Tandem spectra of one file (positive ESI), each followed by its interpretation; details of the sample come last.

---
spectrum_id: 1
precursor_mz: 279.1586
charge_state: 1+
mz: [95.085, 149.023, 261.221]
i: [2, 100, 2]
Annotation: Likely formula C16H22O4 ([M+H]+, ion C16H23O4+). Estimated probability 0.99. tR 4.0 min.
Annotated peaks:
  149.023: C8H5O3+
Candidates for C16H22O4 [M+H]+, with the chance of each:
  Dibutyl phthalate, CCCCOC(=O)c1ccccc1C(=O)OCCCC 30%
  Diisobutyl phthalate, CC(C)COC(=O)c1ccccc1C(=O)OCC(C)C 7%
  MEHP, CCCCC(CC)COC(=O)c1ccccc1C(=O)O 5%
  none of these 58%

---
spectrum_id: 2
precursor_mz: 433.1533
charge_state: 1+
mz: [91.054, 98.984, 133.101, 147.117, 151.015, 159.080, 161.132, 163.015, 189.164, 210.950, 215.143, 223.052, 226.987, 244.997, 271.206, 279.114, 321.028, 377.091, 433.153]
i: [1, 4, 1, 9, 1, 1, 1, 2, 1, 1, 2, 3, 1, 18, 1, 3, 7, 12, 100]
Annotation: Ranked ion formulas (unconfirmed): C19H31O7P2+ 0.26. Losses from the precursor: C4H8 to 377.091. Low-mass fragments fit 161.132 C12H17+, 147.117 C11H15+. tR 4.0 min.

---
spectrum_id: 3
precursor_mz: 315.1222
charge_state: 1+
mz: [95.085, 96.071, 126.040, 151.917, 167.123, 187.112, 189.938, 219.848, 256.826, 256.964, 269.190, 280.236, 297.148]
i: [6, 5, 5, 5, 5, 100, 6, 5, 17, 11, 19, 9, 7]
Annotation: Ranked ion formulas (unconfirmed): C18H19O5+ 0.27. Low-mass fragments fit 95.085 C7H11+. tR 4.1 min.

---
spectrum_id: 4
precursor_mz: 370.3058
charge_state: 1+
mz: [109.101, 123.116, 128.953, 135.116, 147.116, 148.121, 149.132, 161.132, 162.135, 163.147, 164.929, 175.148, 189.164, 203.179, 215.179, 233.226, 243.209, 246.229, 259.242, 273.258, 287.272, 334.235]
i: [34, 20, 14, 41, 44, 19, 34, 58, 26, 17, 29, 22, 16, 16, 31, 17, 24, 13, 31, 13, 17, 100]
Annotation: Low-mass fragments fit 161.132 C12H17+, 135.116 C10H15+, 123.116 C9H15+, 109.101 C8H13+. tR 4.1 min.

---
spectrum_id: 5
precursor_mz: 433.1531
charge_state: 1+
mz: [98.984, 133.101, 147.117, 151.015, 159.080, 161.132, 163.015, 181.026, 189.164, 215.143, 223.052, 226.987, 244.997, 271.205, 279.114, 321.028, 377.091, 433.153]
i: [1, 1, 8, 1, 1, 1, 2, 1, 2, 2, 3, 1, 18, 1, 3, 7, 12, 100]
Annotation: Ranked ion formulas (unconfirmed): C19H31O7P2+ 0.41; C24H27NaO4P+ 0.11. Losses from the precursor: C4H8 to 377.091. Low-mass fragments fit 161.132 C12H17+, 147.117 C11H15+. tR 4.2 min.

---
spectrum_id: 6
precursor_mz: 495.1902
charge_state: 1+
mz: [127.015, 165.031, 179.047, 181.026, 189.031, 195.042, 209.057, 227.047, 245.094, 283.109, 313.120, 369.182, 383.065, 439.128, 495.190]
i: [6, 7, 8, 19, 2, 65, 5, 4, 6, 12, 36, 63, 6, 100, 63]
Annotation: Ranked ion formulas (unconfirmed): C21H37O9P2+ 0.54. The first would be C21H36O9P2 as [M+H]+. Assuming C21H37O9P2+: fragment formulas: 439.128 C17H29O9P2+, 383.065 C13H21O9P2+, 369.182 C19H30O5P+, 313.120 C15H22O5P+, 283.109 C14H20O4P+, 245.094 C11H18O4P+, 227.047 C10H12O4P+, 209.057 C7H14O5P+, 195.042 C6H12O5P+, 181.026 C5H10O5P+, 179.047 C6H12O4P+, 165.031 C5H10O4P+, 127.015 C2H8O4P+. Losses from the precursor: C4H8 to 439.128. tR 4.4 min.

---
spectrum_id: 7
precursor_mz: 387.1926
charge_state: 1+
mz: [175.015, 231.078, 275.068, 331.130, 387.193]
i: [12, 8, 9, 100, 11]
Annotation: Ranked ion formulas (unconfirmed): C19H32O6P+ 0.20. Losses from the precursor: C4H8 to 331.130. tR 4.4 min.

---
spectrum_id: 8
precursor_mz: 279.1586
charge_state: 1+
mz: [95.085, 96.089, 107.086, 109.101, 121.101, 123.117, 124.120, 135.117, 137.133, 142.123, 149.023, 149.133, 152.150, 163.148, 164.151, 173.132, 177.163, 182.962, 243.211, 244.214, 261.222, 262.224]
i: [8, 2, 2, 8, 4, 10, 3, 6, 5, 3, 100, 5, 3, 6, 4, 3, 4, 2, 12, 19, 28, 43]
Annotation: Likely formula C16H22O4 ([M+H]+, ion C16H23O4+). Likely class: Benzene and substituted derivatives. This scan alone may not settle the call. Estimated probability 0.92. tR 4.5 min.
Annotated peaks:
  177.163: C13H21+
  163.148: C12H19+
  149.133: C11H17+
  149.023: C8H5O3+
  137.133: C10H17+
  135.117: C10H15+
  123.117: C9H15+
  109.101: C8H13+
  95.085: C7H11+
Candidates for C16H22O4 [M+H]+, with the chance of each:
  Dibutyl phthalate, CCCCOC(=O)c1ccccc1C(=O)OCCCC 30%
  Diisobutyl phthalate, CC(C)COC(=O)c1ccccc1C(=O)OCC(C)C 5%
  none of these 65%

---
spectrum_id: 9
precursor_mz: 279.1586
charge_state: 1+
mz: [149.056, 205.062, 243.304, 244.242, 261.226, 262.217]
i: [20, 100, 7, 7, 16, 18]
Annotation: Ion formula C16H23O4+; adduct and structure open. This scan alone may not settle the call. Some main peaks are unassigned, so the spectrum may be mixed. tR 4.5 min.

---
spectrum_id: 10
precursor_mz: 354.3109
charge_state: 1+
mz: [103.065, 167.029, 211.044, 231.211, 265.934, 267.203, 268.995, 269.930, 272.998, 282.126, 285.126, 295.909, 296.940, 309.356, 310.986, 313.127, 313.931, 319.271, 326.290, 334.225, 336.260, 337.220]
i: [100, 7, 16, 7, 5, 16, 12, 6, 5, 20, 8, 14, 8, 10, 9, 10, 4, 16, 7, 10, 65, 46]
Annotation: Reads as siloxane background ion. This scan alone may not settle the call. Estimated probability 0.93. tR 4.5 min.

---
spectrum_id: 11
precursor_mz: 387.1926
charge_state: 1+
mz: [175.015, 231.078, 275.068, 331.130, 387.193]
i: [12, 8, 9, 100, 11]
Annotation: Ranked ion formulas (unconfirmed): C19H32O6P+ 0.21. Losses from the precursor: C4H8 to 331.130. tR 4.6 min.

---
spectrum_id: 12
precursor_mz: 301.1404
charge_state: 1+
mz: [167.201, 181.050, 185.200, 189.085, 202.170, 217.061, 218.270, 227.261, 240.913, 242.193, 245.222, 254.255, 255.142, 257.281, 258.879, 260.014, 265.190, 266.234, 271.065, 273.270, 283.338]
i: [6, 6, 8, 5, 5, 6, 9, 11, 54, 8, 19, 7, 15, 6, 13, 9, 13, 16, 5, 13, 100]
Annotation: Ion formula C16H22NaO4+; adduct and structure open. Another ion of the same compound would help confirm this. tR 4.6 min.

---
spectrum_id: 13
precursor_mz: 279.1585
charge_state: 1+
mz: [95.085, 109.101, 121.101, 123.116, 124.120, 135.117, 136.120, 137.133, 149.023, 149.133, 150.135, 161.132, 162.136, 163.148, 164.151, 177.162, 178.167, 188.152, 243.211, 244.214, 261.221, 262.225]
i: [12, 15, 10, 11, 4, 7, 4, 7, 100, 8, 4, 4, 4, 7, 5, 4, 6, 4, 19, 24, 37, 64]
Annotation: Likely formula C16H22O4 ([M+H]+, ion C16H23O4+). tR 4.6 min.

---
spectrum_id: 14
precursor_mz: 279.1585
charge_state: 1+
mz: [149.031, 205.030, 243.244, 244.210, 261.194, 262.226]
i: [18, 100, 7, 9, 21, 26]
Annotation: Ion formula C16H23O4+; adduct and structure open. This scan alone may not settle the call. Some main peaks are unassigned, so the spectrum may be mixed. tR 4.6 min.

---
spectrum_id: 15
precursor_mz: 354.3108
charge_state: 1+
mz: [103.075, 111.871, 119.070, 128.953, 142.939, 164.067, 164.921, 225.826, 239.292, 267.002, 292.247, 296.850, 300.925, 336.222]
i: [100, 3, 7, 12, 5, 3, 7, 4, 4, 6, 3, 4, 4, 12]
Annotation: Reads as siloxane background ion. This scan alone may not settle the call. Estimated probability 0.93. tR 4.7 min.

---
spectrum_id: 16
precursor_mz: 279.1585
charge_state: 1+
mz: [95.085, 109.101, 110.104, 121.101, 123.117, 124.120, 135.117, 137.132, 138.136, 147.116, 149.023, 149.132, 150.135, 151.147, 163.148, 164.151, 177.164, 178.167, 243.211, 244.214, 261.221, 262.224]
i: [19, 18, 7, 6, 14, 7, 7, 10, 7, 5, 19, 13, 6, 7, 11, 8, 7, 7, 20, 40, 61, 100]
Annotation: Likely formula C16H22O4 ([M+H]+, ion C16H23O4+). tR 4.8 min.

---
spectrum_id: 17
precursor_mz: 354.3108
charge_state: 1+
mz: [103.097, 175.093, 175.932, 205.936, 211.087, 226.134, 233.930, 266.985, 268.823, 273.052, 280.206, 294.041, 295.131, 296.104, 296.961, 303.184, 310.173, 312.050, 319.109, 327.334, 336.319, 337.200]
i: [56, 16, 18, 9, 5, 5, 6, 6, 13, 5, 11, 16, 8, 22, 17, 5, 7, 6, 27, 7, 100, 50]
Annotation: Best ion formula, uncertain: C20H40N3O2+. This scan alone may not settle the call. Some main peaks are unassigned, so the spectrum may be mixed. tR 4.8 min.

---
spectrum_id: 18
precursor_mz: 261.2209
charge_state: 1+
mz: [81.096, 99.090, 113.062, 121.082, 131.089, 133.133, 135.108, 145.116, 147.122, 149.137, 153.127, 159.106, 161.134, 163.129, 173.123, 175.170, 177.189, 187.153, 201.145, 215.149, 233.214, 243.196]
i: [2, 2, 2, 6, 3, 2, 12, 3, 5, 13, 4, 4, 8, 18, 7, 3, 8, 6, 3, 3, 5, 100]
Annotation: Ion formula C18H29O+; adduct and structure open. This scan alone may not settle the call. Some main peaks are unassigned, so the spectrum may be mixed. tR 4.9 min.

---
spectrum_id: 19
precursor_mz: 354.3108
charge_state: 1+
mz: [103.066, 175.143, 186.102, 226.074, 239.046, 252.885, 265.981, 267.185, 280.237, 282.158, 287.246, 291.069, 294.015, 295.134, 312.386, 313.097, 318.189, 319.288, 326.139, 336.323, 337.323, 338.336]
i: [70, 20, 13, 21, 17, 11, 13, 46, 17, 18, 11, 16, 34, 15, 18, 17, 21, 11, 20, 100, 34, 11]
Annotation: Best ion formula, uncertain: C20H40N3O2+. This scan alone may not settle the call. Some main peaks are unassigned, so the spectrum may be mixed. tR 5.0 min.

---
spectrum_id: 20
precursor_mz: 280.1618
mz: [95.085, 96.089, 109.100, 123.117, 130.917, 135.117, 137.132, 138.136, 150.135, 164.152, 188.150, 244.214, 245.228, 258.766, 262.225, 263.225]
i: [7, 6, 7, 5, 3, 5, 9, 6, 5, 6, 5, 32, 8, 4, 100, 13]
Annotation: Low-mass fragments fit 123.117 C9H15+, 95.085 C7H11+. tR 5.0 min.

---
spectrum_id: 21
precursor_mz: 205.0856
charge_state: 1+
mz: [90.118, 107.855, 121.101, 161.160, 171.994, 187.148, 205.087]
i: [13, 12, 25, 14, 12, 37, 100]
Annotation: Best ion formula, uncertain: C12H13O3+. This scan alone may not settle the call. tR 5.0 min.

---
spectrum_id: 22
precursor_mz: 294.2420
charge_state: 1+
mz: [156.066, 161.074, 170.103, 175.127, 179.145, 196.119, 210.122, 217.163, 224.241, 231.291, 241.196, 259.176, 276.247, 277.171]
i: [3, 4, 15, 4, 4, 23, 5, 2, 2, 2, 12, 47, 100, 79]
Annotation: Best ion formula, uncertain: C18H32NO2+. Some main peaks are unassigned, so the spectrum may be mixed. tR 5.1 min.

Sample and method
Organism: Homo sapiens
Extract: modified Folch chloroform/methanol
Method: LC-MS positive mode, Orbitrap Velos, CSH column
Material: plasma
Study: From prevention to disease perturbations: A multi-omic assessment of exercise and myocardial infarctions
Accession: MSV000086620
